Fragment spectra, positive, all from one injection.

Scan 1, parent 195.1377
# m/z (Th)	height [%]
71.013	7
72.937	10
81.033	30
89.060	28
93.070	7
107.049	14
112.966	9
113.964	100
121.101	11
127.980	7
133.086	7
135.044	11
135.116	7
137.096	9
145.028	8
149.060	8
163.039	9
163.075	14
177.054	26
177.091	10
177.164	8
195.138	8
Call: Ion C12H19O2+, likely [M+H]+ of C12H18O2; structure open. Some main peaks are unassigned, so the spectrum may be mixed. It comes off at 9.9 min.

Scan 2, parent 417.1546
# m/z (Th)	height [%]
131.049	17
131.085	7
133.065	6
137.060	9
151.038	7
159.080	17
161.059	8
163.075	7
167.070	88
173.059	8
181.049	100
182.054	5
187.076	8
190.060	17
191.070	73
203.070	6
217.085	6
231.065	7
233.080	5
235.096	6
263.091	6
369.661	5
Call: Best ion formula, uncertain: C22H25O8+. Estimated probability 0.84. It comes off at 9.9 min.
Assigned peaks: 131.049 C9H7O+; 131.085 C10H11+; 133.065 C9H9O+; 137.060 C8H9O2+; 151.038 C8H7O3+; 159.080 C11H11O+; 161.059 C10H9O2+; 163.075 C10H11O2+; 167.070 C9H11O3+; 173.059 C11H9O2+; 181.049 C9H9O4+; 187.076 C12H11O2+; 191.070 C11H11O3+; 203.070 C12H11O3+; 217.085 C13H13O3+; 231.065 C13H11O4+ (C9H14O4 lost); 233.080 C13H13O4+ (C9H12O4 lost); 235.096 C13H15O4+ (C9H10O4 lost); 263.091 C14H15O5+ (C8H10O3 lost)

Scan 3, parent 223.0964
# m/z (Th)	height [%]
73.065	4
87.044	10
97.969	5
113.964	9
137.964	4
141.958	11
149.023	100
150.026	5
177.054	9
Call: [M+H]+ of C12H14O4; best candidate, uncertain: Diethyl phthalate, CCOC(=O)c1ccccc1C(=O)OCC. Class: Benzene and substituted derivatives. Estimated probability 0.63. It comes off at 9.9 min.
Assigned peaks: 87.044 C4H7O2+ (C8H8O2 lost); 149.023 C8H5O3+ (C4H10O lost); 177.054 C10H9O3+ (C2H6O lost)
Chance of each structure for C12H14O4 [M+H]+: Diethyl phthalate, CCOC(=O)c1ccccc1C(=O)OCC, p=0.63; something else, p=0.37

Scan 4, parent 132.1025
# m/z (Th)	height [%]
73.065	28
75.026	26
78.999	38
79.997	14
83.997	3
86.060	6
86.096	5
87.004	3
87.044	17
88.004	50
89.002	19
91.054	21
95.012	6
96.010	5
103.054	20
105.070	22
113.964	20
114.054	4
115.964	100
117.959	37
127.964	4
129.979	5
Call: Best ion formula, uncertain: C6H14NO2+. The call may need more than this one scan. Some main peaks are unassigned, so the spectrum may be mixed. It comes off at 9.9 min.

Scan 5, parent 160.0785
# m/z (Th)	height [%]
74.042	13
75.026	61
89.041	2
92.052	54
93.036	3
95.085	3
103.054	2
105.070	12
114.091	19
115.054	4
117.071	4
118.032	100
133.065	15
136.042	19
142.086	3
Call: Best ion formula, uncertain: C7H14NOS+. Estimated probability 0.57. It comes off at 9.9 min.
Assigned peaks: 75.026 C3H7S+ (C4H7NO lost); 92.052 C3H10NS+ (C4H4O lost); 114.091 C6H12NO+ (CH2S lost); 118.032 C4H8NOS+ (C3H6 lost)

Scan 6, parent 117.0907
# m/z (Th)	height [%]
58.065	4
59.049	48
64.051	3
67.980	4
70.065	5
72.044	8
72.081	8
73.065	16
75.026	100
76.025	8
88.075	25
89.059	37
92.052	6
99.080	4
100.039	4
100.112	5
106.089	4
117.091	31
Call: The ion is C6H13O2+. Another ion of the same compound would help confirm this. It comes off at 10.0 min.

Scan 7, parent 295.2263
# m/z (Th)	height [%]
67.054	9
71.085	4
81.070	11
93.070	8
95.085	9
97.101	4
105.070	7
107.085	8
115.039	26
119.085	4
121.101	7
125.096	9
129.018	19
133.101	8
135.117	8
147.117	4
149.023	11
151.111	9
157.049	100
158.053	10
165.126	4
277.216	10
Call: The ion is C18H31O3+. Some main peaks are unassigned, so the spectrum may be mixed. It comes off at 10.0 min.

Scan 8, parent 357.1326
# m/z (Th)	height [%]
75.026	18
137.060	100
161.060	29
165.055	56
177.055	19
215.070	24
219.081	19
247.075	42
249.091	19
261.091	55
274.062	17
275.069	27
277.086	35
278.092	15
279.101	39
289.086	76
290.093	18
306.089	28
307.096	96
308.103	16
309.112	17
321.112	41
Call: Ion C20H21O6+, likely [M+H]+ of C20H20O6; structure open. Estimated probability 0.78. It comes off at 10.0 min.
Assigned peaks: 137.060 C8H9O2+; 161.060 C10H9O2+ (C10H12O4 lost); 165.055 C9H9O3+ (C11H12O3 lost); 177.055 C10H9O3+ (C10H12O3 lost); 215.070 C13H11O3+ (C7H10O3 lost); 219.081 C16H11O+ (C4H10O5 lost); 247.075 C17H11O2+ (C3H10O4 lost); 249.091 C17H13O2+ (C3H8O4 lost); 261.091 C18H13O2+ (C2H8O4 lost); 274.062 C18H10O3+•; 275.069 C18H11O3+ (C2H10O3 lost); 277.086 C18H13O3+ (C2H8O3 lost); 278.092 C18H14O3+•; 279.101 C18H15O3+ (C2H6O3 lost); 289.086 C19H13O3+ (CH8O3 lost); 290.093 C19H14O3+•; 306.089 C19H14O4+•; 307.096 C19H15O4+ (CH6O2 lost); 308.103 C19H16O4+•; 309.112 C19H17O4+ (CH4O2 lost); 321.112 C20H17O4+ (2 H2O lost)
Chance of each structure for C20H20O6 [M+H]+: Balanophonin, COc1cc(C2Oc3c(OC)cc(C=CC=O)cc3C2CO)ccc1O, p=0.35; Melianoninol, COc1ccc2c(c1)C(CO)C(c1cc(O)c(C=CC=O)cc1OC)O2, p=0.06; something else, p=0.59

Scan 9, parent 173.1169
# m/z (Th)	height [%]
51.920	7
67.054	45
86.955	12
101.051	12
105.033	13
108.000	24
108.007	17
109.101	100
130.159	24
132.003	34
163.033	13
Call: Ion C9H17O3+, likely [M+H]+ of C9H16O3; structure open. It comes off at 10.0 min.

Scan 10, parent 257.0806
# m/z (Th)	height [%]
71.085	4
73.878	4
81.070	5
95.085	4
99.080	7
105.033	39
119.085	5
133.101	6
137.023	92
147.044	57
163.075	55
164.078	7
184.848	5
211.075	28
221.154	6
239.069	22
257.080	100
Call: [M+H]+ of C15H12O4; a weak lead is isoliquiritigenin, O=C(C=Cc1ccc(O)cc1)c1ccc(O)cc1O or something close to it. Estimated probability 0.63. It comes off at 10.0 min.
Assigned peaks: 105.033 C7H5O+ (C8H8O3 lost); 137.023 C7H5O3+ (C8H8O lost); 147.044 C9H7O2+ (C6H6O2 lost); 211.075 C14H11O2+ (CH2O2 lost); 239.069 C15H11O3+ (H2O lost); 257.080 C15H13O4+ precursor
Chance of each structure for C15H12O4 [M+H]+: isoliquiritigenin, O=C(C=Cc1ccc(O)cc1)c1ccc(O)cc1O, p=0.33; O=C1C(=C2C=CC(O)=CC2)COc2cc(O)ccc21, p=0.09; Liquiritigenin, O=C1CC(c2ccc(O)cc2)Oc2cc(O)ccc21, p=0.08; something else, p=0.50

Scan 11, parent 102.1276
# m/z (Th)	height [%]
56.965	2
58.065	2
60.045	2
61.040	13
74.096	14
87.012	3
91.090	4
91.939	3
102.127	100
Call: [M+H]+ of C6H15N; best candidate, uncertain: Triethylamine, CCN(CC)CC. It comes off at 10.0 min.

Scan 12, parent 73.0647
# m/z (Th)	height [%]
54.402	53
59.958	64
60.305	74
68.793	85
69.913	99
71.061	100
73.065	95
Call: Best ion formula, uncertain: C4H9O+. May be an in-source fragment. It comes off at 10.0 min.

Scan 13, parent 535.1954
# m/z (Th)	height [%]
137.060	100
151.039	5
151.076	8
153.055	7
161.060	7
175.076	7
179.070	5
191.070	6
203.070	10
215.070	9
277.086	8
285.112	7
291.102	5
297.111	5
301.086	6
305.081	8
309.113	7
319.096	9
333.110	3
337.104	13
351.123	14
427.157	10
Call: [M+H]+ of C30H30O9; a weak lead is COc1cc(C2Oc3c(OC)cc(C4Oc5c(OC)cc(C=CC=O)cc5C4CO)cc3C2CO)ccc1O or something close to it. Estimated probability 0.51. It comes off at 10.0 min.
Assigned peaks: 137.060 C8H9O2+; 151.039 C8H7O3+; 151.076 C9H11O2+; 153.055 C8H9O3+; 161.060 C10H9O2+; 175.076 C11H11O2+; 179.070 C10H11O3+; 191.070 C11H11O3+; 203.070 C12H11O3+; 215.070 C13H11O3+; 277.086 C18H13O3+; 285.112 C17H17O4+; 291.102 C19H15O3+; 297.111 C18H17O4+; 301.086 C20H13O3+; 305.081 C19H13O4+; 309.113 C19H17O4+; 319.096 C20H15O4+; 351.123 C21H19O5+ (C9H12O4 lost)
Chance of each structure for C30H30O9 [M+H]+: COc1cc(C2Oc3c(OC)cc(C4Oc5c(OC)cc(C=CC=O)cc5C4CO)cc3C2CO)ccc1O, p=0.43; something else, p=0.57

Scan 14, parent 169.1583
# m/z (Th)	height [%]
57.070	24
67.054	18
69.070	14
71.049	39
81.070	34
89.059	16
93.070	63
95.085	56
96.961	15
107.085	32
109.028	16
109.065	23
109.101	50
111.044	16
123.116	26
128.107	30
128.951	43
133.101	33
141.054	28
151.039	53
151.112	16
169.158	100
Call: Ion C11H21O+, likely [M+H]+ of C11H20O; structure open. It comes off at 10.0 min.

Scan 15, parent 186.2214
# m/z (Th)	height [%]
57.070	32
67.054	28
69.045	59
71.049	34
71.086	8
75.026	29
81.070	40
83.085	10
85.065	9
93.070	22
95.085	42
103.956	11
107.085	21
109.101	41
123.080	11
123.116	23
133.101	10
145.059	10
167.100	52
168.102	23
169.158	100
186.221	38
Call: Best ion formula, uncertain: C12H28N+. Some main peaks are unassigned, so the spectrum may be mixed. It comes off at 10.0 min.

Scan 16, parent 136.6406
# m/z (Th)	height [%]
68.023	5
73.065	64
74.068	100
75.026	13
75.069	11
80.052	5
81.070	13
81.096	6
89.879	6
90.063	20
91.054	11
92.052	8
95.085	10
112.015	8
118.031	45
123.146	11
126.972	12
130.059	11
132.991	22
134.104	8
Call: No confident formula. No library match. It comes off at 10.1 min.

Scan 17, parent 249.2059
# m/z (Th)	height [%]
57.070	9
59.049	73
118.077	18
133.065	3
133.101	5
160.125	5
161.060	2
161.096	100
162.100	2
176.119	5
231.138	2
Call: Best ion formula, uncertain: C13H29O4+. The call may need more than this one scan. Some main peaks are unassigned, so the spectrum may be mixed. It comes off at 10.1 min.

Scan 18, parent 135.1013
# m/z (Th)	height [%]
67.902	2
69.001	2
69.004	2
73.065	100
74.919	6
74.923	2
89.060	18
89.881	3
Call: Likely 2-(2-Ethoxyethoxy)ethanol, CCOCCOCCO (C6H14O3, [M+H]+). Class: Organooxygen compounds. Estimated probability 0.80. It comes off at 10.1 min.
Assigned peaks: 73.065 C4H9O+ (*CCOCC); 89.060 C4H9O2+ (C2H6O lost)
Chance of each structure for C6H14O3 [M+H]+: 2-(2-Ethoxyethoxy)ethanol, CCOCCOCCO, p=0.80; something else, p=0.20

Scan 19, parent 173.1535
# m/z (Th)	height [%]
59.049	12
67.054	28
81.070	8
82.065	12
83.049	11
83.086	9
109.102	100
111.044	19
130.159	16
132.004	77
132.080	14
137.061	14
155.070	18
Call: Ion C10H21O2+, likely [M+H]+ of C10H20O2; structure open. It comes off at 10.1 min.

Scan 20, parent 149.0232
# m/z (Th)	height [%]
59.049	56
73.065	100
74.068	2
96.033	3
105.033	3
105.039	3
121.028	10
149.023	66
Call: The ion is C8H5O3+. May be an in-source fragment. Some main peaks are unassigned, so the spectrum may be mixed. It comes off at 10.1 min.

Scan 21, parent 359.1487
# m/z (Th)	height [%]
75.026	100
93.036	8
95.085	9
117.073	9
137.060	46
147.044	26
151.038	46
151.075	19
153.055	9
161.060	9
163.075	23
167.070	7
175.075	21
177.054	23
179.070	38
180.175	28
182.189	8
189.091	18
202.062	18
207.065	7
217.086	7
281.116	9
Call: Ion C20H23O6+, likely [M+H]+ of C20H22O6; structure open. Estimated probability 0.83. It comes off at 10.1 min.
Assigned peaks: 95.085 C7H11+; 137.060 C8H9O2+; 147.044 C9H7O2+; 151.038 C8H7O3+; 151.075 C9H11O2+; 153.055 C8H9O3+; 161.060 C10H9O2+ (C10H14O4 lost); 163.075 C10H11O2+ (C10H12O4 lost); 167.070 C9H11O3+ (C11H12O3 lost); 175.075 C11H11O2+ (C9H12O4 lost); 177.054 C10H9O3+ (C10H14O3 lost); 179.070 C10H11O3+ (C10H12O3 lost); 189.091 C12H13O2+ (C8H10O4 lost); 202.062 C12H10O3+•; 207.065 C11H11O4+ (C9H12O2 lost); 217.086 C13H13O3+ (C7H10O3 lost); 281.116 C18H17O3+ (C2H6O3 lost)

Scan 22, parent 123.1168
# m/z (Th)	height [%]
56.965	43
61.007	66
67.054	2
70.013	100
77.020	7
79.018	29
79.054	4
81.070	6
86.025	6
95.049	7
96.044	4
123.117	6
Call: The ion is C9H15+. A better scan would help confirm this. Some main peaks are unassigned, so the spectrum may be mixed. It comes off at 10.1 min.

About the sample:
The study covers: Aspergillaceae sp., Meruliaceae sp.
Acquired on: Q Exactive Plus
Sample: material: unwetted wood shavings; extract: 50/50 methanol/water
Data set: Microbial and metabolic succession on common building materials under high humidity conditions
